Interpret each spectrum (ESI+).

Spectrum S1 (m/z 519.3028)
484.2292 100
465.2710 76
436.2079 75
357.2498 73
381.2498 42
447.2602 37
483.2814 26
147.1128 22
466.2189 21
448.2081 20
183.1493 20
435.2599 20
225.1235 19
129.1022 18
Likely formula C23H42N4O9 ([M+H]+, ion C23H43N4O9+). Estimated probability 0.90. RT 1.8 min.
Peaks: 147.1128 C6H15N2O2+; 183.1493 C10H19N2O+; 225.1235 C11H17N2O3+; 357.2498 C17H33N4O4+; 465.2710 C23H37N4O6+ (3 H2O lost); 483.2814 C23H39N4O7+ (2 H2O lost)

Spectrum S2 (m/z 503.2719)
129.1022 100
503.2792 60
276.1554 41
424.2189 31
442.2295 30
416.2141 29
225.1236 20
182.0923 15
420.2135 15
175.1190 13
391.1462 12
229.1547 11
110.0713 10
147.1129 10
By mass alone: 147.1129 C6H15N2O2+, 110.0713 C5H8N3+. RT 1.8 min.

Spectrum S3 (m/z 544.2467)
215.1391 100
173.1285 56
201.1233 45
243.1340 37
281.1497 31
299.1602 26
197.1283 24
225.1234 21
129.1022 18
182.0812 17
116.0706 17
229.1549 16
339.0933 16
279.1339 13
By mass alone: 173.1285 C8H17N2O2+, 116.0706 C5H10NO2+. RT 1.8 min.

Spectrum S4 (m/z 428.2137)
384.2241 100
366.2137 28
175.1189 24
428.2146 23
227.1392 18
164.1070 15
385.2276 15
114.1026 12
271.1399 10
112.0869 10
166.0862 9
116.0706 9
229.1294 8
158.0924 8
Mass differences fit CO2 to 384.2241. By mass alone: 164.1070 C10H14NO+, 158.0924 C6H12N3O2+, 116.0706 C5H10NO2+, 114.1026 C5H12N3+, 112.0869 C5H10N3+. Ranked ion formulas (unconfirmed): C18H30N5O7+ (95% of fragment height). RT 2.0 min.

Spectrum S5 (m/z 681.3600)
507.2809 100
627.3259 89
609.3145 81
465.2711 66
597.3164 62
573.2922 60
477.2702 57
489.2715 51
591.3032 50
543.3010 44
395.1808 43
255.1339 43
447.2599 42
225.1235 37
Ranked ion formulas (unconfirmed): C34H53N2O12+ (91% of fragment height). Top candidate: [M+H]+ of C34H52N2O12. Assuming C34H53N2O12+: fragments: 597.3164 C33H45N2O8+, 573.2922 C28H45O12+, 507.2809 C24H43O11+, 489.2715 C24H41O10+, 477.2702 C23H41O10+, 465.2711 C22H41O10+, 447.2599 C22H39O9+, 395.1808 C19H27N2O7+, 255.1339 C12H19N2O4+, 225.1235 C11H17N2O3+. RT 1.8 min.

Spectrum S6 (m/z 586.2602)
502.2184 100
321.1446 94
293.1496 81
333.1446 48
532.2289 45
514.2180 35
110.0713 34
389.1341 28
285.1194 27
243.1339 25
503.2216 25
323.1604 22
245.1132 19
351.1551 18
Mass differences fit 3 H2O to 532.2289. By mass alone: 110.0713 C5H8N3+. Commonly read as 110.0713 (histidine immonium), though other structures fit. RT 1.9 min.

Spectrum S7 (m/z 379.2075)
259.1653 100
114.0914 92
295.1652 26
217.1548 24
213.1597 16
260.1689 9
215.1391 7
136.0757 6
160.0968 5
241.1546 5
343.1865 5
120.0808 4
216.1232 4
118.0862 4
Likely formula C16H30N2O8 ([M+H]+, ion C16H31N2O8+). Estimated probability 0.77. RT 2.0 min.
Peaks: 114.0914 C6H12NO+; 136.0757 C8H10NO+; 160.0968 C7H14NO3+; 213.1597 C11H21N2O2+; 215.1391 C10H19N2O3+; 216.1232 C10H18NO4+; 217.1548 C10H21N2O3+; 241.1546 C12H21N2O3+; 259.1653 C12H23N2O4+; 295.1652 C15H23N2O4+ (CH8O4 lost); 343.1865 C16H27N2O6+ (2 H2O lost)

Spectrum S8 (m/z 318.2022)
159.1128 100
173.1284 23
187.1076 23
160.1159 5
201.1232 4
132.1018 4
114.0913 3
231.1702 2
Likely formula C14H27N3O5 ([M+H]+, ion C14H28N3O5+). Class: Carboxylic acids and derivatives. Estimated probability 1.00. RT 1.8 min.
Peaks: 132.1018 C6H14NO2+; 159.1128 C7H15N2O2+; 173.1284 C8H17N2O2+; 187.1076 C8H15N2O3+; 201.1232 C9H17N2O3+
Structure candidates for C14H27N3O5 [M+H]+, most likely first: Ser-Val-Leu, CC(C)CC(NC(=O)C(NC(=O)C(N)CO)C(C)C)C(=O)O: 0.25; Ser-Val-Ile, CCC(C)C(NC(=O)C(NC(=O)C(N)CO)C(C)C)C(=O)O: 0.12; something else: 0.63

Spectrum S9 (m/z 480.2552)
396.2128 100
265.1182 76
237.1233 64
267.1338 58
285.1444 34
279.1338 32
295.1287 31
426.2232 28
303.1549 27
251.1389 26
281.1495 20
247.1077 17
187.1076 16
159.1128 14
Mass differences fit 3 H2O to 426.2232. By mass alone: 159.1128 C7H15N2O2+. RT 1.8 min.

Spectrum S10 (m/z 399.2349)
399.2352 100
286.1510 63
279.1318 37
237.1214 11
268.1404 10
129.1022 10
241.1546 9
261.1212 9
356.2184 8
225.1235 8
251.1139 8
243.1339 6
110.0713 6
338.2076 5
Ion formula probably C17H31N6O5+. Estimated probability 0.64. RT 1.9 min.
Peaks: 110.0713 C5H8N3+; 225.1235 C11H17N2O3+; 237.1214 C10H15N5O2+•; 241.1546 C12H21N2O3+; 243.1339 C11H19N2O4+; 251.1139 C11H15N4O3+; 268.1404 C11H18N5O3+; 279.1318 C12H17N5O3+•; 286.1510 C11H20N5O4+; 399.2352 C17H31N6O5+ (precursor)

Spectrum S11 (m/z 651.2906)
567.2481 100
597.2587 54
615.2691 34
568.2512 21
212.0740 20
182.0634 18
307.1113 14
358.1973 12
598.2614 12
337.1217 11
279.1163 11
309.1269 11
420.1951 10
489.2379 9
Likely formula C27H46N4O12S ([M+H]+, ion C27H47N4O12S+). Estimated probability 0.73. RT 2.0 min.
Peaks: 182.0634 C9H12NOS+; 212.0740 C10H14NO2S+; 358.1973 C16H28N3O6+; 489.2379 C21H37N4O7S+; 597.2587 C27H41N4O9S+ (3 H2O lost); 615.2691 C27H43N4O10S+ (2 H2O lost)

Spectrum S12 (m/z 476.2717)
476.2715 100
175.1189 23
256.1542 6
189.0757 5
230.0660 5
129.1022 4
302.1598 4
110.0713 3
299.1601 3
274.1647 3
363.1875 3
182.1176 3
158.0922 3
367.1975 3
Ion formula probably C20H38N5O8+. Another ion of the same compound would help confirm this. Estimated probability 0.52. RT 2.0 min.
Peaks: 110.0713 C5H8N3+; 158.0922 C6H12N3O2+; 175.1189 C6H15N4O2+; 182.1176 C10H16NO2+; 189.0757 C8H13O5+; 230.0660 C9H12NO6+; 256.1542 C13H22NO4+; 274.1647 C13H24NO5+; 299.1601 C14H23N2O5+; 302.1598 C14H24NO6+; 363.1875 C14H27N4O7+; 367.1975 C17H27N4O5+; 476.2715 C20H38N5O8+ (precursor)

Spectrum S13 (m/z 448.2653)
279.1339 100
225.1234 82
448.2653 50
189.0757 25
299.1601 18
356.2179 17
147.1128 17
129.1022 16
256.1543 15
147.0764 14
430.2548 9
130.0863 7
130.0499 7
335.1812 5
Likely formula C20H37N3O8 ([M+H]+, ion C20H38N3O8+). Estimated probability 0.87. RT 2.0 min.
Peaks: 130.0499 C5H8NO3+; 130.0863 C6H12NO2+; 147.0764 C5H11N2O3+; 147.1128 C6H15N2O2+; 189.0757 C8H13O5+; 225.1234 C11H17N2O3+; 256.1543 C13H22NO4+; 299.1601 C14H23N2O5+; 335.1812 C14H27N2O7+; 356.2179 C17H30N3O5+ (C3H8O3 lost); 430.2548 C20H36N3O7+ (H2O lost); 448.2653 C20H38N3O8+ (precursor)

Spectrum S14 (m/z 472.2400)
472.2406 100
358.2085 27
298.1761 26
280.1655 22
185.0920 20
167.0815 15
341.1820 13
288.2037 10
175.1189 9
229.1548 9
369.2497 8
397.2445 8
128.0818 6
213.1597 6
Likely formula C20H33N5O8 ([M+H]+, ion C20H34N5O8+). Estimated probability 0.80. RT 2.0 min.
Peaks: 128.0818 C5H10N3O+; 167.0815 C8H11N2O2+; 175.1189 C6H15N4O2+; 185.0920 C8H13N2O3+; 213.1597 C11H21N2O2+; 229.1548 C11H21N2O3+; 280.1655 C14H22N3O3+; 288.2037 C12H26N5O3+; 298.1761 C14H24N3O4+; 341.1820 C15H25N4O5+; 358.2085 C15H28N5O5+; 369.2497 C18H33N4O4+; 397.2445 C19H33N4O5+ (CHNO3 lost); 472.2406 C20H34N5O8+ (precursor)

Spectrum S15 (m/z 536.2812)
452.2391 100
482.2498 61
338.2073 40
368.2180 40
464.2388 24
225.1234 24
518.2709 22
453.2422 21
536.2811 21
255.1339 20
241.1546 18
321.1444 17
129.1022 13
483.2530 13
Mass differences fit H2O to 518.2709, 3 H2O to 482.2498. RT 1.9 min.

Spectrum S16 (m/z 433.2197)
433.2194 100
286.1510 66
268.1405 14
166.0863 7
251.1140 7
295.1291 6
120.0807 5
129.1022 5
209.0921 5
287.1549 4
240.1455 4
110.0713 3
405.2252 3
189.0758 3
Likely formula C20H28N6O5 ([M+H]+, ion C20H29N6O5+). Class: Polypeptides. Estimated probability 0.85. RT 2.0 min.
Peaks: 110.0713 C5H8N3+; 166.0863 C9H12NO2+; 189.0758 C8H13O5+; 209.0921 C10H13N2O3+; 240.1455 C10H18N5O2+; 251.1140 C11H15N4O3+; 268.1405 C11H18N5O3+; 286.1510 C11H20N5O4+; 295.1291 C14H19N2O5+; 405.2252 C19H29N6O4+ (CO lost); 433.2194 C20H29N6O5+ (precursor)

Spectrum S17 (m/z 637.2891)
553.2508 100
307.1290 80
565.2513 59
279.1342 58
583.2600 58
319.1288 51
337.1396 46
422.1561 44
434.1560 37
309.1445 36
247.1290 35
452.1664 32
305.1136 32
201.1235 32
Unknown. RT 1.9 min.

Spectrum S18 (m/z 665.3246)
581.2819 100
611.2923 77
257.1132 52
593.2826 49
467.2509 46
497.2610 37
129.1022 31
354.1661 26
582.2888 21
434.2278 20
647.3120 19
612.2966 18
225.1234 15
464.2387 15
Mass differences fit 3 H2O to 611.2923. Ranked ion formulas (unconfirmed): C28H49N4O14+ (100% of fragment height). RT 1.8 min.

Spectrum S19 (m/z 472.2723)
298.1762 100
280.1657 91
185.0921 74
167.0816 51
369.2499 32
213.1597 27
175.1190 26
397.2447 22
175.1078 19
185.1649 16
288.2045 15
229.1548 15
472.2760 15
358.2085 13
By mass alone: 167.0816 C8H11N2O2+. RT 1.9 min.

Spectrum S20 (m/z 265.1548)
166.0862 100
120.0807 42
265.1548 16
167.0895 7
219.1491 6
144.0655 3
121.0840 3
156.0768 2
Tentatively 2-(5-aminopentanoylamino)-3-phenylpropanoic acid, NCCCCC(=O)NC(Cc1ccccc1)C(=O)O or a related isomer (C14H20N2O3, [M+H]+). Class: Carboxylic acids and derivatives. Estimated probability 0.51. RT 1.7 min.
Peaks: 166.0862 C9H12NO2+ (C5H9NO lost); 219.1491 C13H19N2O+ (CH2O2 lost); 265.1548 C14H21N2O3+ (precursor)
Structure candidates for C14H20N2O3 [M+H]+, most likely first: 2-(5-aminopentanoylamino)-3-phenylpropanoic acid, NCCCCC(=O)NC(Cc1ccccc1)C(=O)O: 0.13; 2-(4-aminopentanoylamino)-3-phenylpropanoic acid, CC(N)CCC(=O)NC(Cc1ccccc1)C(=O)O: 0.11; 2-[(4-amino-2-methylbutanoyl)amino]-3-phenylpropanoic acid, CC(CCN)C(=O)NC(Cc1ccccc1)C(=O)O: 0.04; something else: 0.72

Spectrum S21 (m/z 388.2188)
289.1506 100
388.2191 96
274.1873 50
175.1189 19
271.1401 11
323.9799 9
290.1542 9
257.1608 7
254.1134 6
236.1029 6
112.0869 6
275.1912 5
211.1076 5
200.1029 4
Ion formula probably C16H30N5O6+. Estimated probability 0.72. RT 1.7 min.
Peaks: 112.0869 C5H10N3+; 175.1189 C6H15N4O2+; 211.1076 C10H15N2O3+; 254.1134 C11H16N3O4+; 257.1608 C11H21N4O3+; 271.1401 C11H19N4O4+; 274.1873 C11H24N5O3+; 289.1506 C11H21N4O5+ (C5H9NO lost); 388.2191 C16H30N5O6+ (precursor)

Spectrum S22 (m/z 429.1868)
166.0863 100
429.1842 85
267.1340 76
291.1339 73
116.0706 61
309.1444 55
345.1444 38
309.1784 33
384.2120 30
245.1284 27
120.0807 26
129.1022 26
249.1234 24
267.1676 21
Mass differences fit C6H10O5 to 267.1340, C6H12O6 to 249.1234. By mass alone: 116.0706 C5H10NO2+. Ranked ion formulas (unconfirmed): C19H29N2O9+ (80% of fragment height). RT 1.9 min.

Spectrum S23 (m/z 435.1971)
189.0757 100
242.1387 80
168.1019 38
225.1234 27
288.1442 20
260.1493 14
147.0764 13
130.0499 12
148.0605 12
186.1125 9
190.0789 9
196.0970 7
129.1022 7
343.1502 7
Likely formula C18H30N2O10 ([M+H]+, ion C18H31N2O10+). Estimated probability 0.87. RT 1.8 min.
Peaks: 130.0499 C5H8NO3+; 147.0764 C5H11N2O3+; 148.0605 C5H10NO4+; 168.1019 C9H14NO2+; 186.1125 C9H16NO3+; 189.0757 C8H13O5+; 196.0970 C10H14NO3+; 225.1234 C11H17N2O3+; 242.1387 C12H20NO4+; 260.1493 C12H22NO5+; 288.1442 C13H22NO6+; 343.1502 C15H23N2O7+ (C3H8O3 lost)

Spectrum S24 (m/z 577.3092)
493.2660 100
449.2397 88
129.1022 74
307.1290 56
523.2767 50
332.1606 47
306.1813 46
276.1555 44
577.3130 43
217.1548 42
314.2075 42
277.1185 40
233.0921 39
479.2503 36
Mass differences fit 3 H2O to 523.2767. Ranked ion formulas (unconfirmed): C25H45N4O11+ (91% of fragment height). RT 1.9 min.

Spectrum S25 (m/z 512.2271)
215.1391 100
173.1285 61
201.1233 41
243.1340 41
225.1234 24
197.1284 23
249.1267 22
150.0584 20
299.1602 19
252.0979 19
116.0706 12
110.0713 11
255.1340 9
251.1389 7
Likely formula C20H37N3O10S ([M+H]+, ion C20H38N3O10S+). Estimated probability 0.87. RT 1.8 min.
Peaks: 110.0713 C5H8N3+; 116.0706 C5H10NO2+; 150.0584 C5H12NO2S+; 173.1285 C8H17N2O2+; 197.1284 C10H17N2O2+; 201.1233 C9H17N2O3+; 215.1391 C10H19N2O3+; 225.1234 C11H17N2O3+; 243.1340 C11H19N2O4+; 251.1389 C13H19N2O3+; 252.0979 C11H14N3O4+; 255.1340 C12H19N2O4+; 299.1602 C14H23N2O5+

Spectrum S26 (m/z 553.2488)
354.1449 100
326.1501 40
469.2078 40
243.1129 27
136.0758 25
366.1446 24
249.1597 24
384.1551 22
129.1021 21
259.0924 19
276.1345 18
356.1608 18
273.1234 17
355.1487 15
Likely formula C25H36N4O10 ([M+H]+, ion C25H37N4O10+). A better scan would help confirm this. Estimated probability 0.70. RT 1.8 min.
Peaks: 136.0758 C8H10NO+; 243.1129 C14H15N2O2+; 249.1597 C14H21N2O2+; 259.0924 C10H15N2O6+; 273.1234 C15H17N2O3+; 276.1345 C14H18N3O3+; 326.1501 C18H20N3O3+; 356.1608 C19H22N3O4+

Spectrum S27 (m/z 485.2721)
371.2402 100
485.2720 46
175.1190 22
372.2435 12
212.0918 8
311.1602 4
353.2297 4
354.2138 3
Ion formula probably C21H37N6O7+. Estimated probability 0.59. RT 1.9 min.
Peaks: 175.1190 C6H15N4O2+; 212.0918 C10H14NO4+; 311.1602 C15H23N2O5+; 371.2402 C16H31N6O4+; 485.2720 C21H37N6O7+ (precursor)

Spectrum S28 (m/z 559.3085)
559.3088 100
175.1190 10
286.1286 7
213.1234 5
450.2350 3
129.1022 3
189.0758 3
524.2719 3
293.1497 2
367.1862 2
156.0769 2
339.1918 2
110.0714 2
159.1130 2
Mass differences fit H2O + NH3 to 524.2719. Ranked ion formulas (unconfirmed): C24H43N6O9+ (100% of fragment height). Top candidate: [M+H]+ of C24H42N6O9. Assuming C24H43N6O9+: main product ions: 524.2719 C24H38N5O8+, 450.2350 C21H32N5O6+, 367.1862 C18H27N2O6+, 339.1918 C17H27N2O5+, 293.1497 C15H21N2O4+, 286.1286 C13H20NO6+, 213.1234 C10H17N2O3+, 189.0758 C8H13O5+, 175.1190 C6H15N4O2+, 159.1130 C7H15N2O2+, 156.0769 C6H10N3O2+, 110.0714 C5H8N3+. RT 1.9 min.

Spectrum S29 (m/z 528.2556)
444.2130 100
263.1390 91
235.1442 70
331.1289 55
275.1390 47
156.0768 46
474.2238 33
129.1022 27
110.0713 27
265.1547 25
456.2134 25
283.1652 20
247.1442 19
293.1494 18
Mass differences fit 3 H2O to 474.2238. By mass alone: 156.0768 C6H10N3O2+, 110.0713 C5H8N3+. Commonly read as 110.0713 (histidine immonium), though other structures fit. RT 2.0 min.

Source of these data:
Species: Chitinophaga sp. CF118
Acquired on: Q Exactive
Preparation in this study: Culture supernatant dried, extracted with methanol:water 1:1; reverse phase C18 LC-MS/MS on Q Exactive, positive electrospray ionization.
Run details: strain: Chitinophaga sp. CF118; medium: R2A; material: culture supernatant; extract: methanol-water (1:1); method: C18 reverse phase, positive mode, Q Exactive
Project: Populus trees 153 microbial isolates
Keywords: Populus tree, Plant-microbiome
